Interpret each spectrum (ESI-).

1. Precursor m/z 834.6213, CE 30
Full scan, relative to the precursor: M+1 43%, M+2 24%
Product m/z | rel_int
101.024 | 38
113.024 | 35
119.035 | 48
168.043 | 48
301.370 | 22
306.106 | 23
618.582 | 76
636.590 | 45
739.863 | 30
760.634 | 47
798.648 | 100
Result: Tentatively the lipid HexCer 40:1;O3 (C46H89NO9, [M+Cl]-). Retention time: 1010 s.
Peaks:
- 101.024: C4H5O3-
- 113.024: C5H5O3-
- 119.035: C4H7O4-
- 168.043: C5H11ClNO3-
- 306.106: C20H17ClN-
- 618.582: C40H76NO3-
- 798.648: C46H88NO9- loss of HCl

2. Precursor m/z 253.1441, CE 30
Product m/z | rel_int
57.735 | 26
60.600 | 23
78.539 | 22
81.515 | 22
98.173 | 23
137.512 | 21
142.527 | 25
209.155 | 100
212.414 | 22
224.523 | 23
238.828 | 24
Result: Ion formula C14H21O4-; adduct and structure open. A better scan would help confirm this. The spectrum may be mixed. Retention time: 1011 s.

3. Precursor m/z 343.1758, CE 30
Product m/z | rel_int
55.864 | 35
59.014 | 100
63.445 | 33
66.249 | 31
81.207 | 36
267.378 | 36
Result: Ion formula C17H27O7-; adduct and structure open. A better scan would help confirm this. Some main peaks are unassigned, so the spectrum may be mixed. The spectrum may be mixed. Retention time: 1010 s.

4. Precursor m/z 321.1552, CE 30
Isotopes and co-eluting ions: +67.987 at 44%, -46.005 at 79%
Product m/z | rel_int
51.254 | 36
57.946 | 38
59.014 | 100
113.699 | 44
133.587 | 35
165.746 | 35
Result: Best ion formula, uncertain: C14H25O8-. Some main peaks are unassigned, so the spectrum may be mixed. Retention time: 1011 s.

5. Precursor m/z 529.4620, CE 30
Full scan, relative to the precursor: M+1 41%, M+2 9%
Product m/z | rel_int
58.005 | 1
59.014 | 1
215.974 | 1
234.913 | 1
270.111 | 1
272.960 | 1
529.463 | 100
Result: Best ion formula, uncertain: C35H61O3-. A better scan would help confirm this. Retention time: 1009 s.

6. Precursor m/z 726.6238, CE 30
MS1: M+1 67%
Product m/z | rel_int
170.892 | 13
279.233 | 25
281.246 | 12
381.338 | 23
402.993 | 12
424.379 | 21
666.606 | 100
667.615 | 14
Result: Best ion formula, uncertain: C43H84NO7-. Retention time: 1011 s.
Peaks:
- 279.233: C18H31O2-
- 381.338: C24H45O3-
- 424.379: C26H50NO3-
- 666.606: C41H80NO5- loss of C2H4O2

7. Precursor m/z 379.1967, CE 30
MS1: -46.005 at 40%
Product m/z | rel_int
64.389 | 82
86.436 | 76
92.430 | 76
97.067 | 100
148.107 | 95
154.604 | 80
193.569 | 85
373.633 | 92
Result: Best ion formula, uncertain: C17H31O9-. Another ion of the same compound would help confirm this. Some main peaks are unassigned, so the spectrum may be mixed. Retention time: 1011 s.

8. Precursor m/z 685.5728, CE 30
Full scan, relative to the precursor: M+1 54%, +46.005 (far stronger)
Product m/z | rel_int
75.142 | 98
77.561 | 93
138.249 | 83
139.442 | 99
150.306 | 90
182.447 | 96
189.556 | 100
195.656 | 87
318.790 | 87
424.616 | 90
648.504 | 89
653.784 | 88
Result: Likely inorganic or metal-containing ion. A better scan would help confirm this. Retention time: 1012 s.

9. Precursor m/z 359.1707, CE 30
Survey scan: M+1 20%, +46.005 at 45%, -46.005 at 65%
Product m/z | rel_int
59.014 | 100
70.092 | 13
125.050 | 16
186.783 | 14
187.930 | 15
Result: Best ion formula, uncertain: C17H27O8-. Retention time: 1010 s.
Peaks:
- 59.014: C2H3O2-

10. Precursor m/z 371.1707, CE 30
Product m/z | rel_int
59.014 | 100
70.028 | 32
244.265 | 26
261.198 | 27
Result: Best ion formula, uncertain: C18H27O8-. The spectrum may be mixed. Retention time: 1012 s.
Peaks:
- 59.014: C2H3O2-

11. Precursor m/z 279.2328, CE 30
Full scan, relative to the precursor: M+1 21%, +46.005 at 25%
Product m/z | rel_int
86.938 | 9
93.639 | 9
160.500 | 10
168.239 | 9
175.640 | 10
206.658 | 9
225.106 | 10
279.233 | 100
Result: Best ion formula, uncertain: C18H31O2-. A better scan would help confirm this. Retention time: 1010 s.

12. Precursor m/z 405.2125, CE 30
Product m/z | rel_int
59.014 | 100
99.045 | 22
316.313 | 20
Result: Best ion formula, uncertain: C19H33O9-. The spectrum may be mixed. Retention time: 1012 s.
Peaks:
- 59.014: C2H3O2-
- 99.045: C5H7O2-

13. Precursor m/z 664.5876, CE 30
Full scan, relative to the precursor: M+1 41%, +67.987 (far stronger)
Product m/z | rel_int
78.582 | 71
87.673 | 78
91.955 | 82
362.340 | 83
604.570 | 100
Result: Ion formula C41H78NO5-; adduct and structure open. Some main peaks are unassigned, so the spectrum may be mixed. Retention time: 1010 s.

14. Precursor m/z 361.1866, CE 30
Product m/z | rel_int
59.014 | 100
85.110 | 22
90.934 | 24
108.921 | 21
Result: Best ion formula, uncertain: C17H29O8-. The spectrum may be mixed. Retention time: 1011 s.
Peaks:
- 59.014: C2H3O2-

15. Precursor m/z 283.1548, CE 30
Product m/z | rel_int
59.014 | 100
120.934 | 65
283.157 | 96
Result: Ion formula C15H23O5-; adduct and structure open. A better scan would help confirm this. The spectrum may be mixed. Retention time: 1012 s.
Peaks:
- 59.014: C2H3O2-
- 283.157: C15H23O5- precursor

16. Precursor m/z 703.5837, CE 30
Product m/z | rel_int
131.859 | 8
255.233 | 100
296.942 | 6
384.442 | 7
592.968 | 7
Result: Tentative formulas, best first: C39H79N2O8- 0.13. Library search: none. The spectrum may be mixed. Retention time: 1012 s.

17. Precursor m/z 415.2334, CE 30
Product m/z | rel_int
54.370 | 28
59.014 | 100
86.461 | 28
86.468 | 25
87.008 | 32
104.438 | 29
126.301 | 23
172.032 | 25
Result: Ion formula C21H35O8-; adduct and structure open. The spectrum may be mixed. Retention time: 1010 s.
Peaks:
- 59.014: C2H3O2-
- 87.008: C3H3O3-

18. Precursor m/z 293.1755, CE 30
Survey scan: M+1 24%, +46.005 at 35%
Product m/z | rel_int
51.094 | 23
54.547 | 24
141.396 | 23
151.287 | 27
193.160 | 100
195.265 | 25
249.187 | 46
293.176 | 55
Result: Ion C17H25O4-, likely [M-H]- of C17H26O4; structure open. A better scan would help confirm this. Retention time: 1011 s.
Peaks:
- 193.160: C13H21O-
- 249.187: C16H25O2- loss of CO2
- 293.176: C17H25O4- precursor

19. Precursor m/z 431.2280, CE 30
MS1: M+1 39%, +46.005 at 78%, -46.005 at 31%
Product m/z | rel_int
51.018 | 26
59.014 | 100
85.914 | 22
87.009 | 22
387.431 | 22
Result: Ion formula C21H35O9-; adduct and structure open. A better scan would help confirm this. Retention time: 1010 s.
Peaks:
- 59.014: C2H3O2-
- 87.009: C3H3O3-

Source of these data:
Source: Caenorhabditis elegans
Acquired on: Thermo Orbitrap ID-X Tribrid
Preparation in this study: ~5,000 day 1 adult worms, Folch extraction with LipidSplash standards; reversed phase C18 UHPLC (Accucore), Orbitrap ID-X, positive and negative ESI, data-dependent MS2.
This injection: genotype: wild type; medium: NGM plates with OP50, 51 mM NaCl; time: day 1 adult; method: negative mode lipidomics, C18; material: whole worms (day 1 adults)
Project: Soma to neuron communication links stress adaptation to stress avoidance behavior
